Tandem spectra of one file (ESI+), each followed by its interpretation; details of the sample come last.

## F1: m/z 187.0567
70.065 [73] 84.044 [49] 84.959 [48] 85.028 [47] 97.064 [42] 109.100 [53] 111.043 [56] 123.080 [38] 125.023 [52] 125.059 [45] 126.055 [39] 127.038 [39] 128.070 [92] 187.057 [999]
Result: By mass alone: 84.044 C4H6NO+. No formula scored well. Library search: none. RT 44 s.

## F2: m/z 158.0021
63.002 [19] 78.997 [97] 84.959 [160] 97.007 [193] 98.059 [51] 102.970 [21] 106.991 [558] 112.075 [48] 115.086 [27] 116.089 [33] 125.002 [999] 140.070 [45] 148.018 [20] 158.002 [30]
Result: Likely calcium adduct ion: CaC6H4N3+. RT 44 s.

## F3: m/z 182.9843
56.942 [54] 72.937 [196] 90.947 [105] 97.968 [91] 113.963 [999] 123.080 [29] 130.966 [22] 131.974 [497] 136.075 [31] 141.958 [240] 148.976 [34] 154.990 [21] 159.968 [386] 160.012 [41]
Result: Reads as inorganic or metal-containing ion. RT 45 s.

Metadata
Listed for the study as a whole: environmental samples, Synechococcus
Instrument: Q Exactive Plus
Preparation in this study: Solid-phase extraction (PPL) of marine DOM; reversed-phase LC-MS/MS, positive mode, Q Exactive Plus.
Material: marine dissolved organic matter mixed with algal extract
Method: positive mode MS2, Q Exactive Plus
Title: DOM Inter-Laboratory-LCMS-2021-Lab030
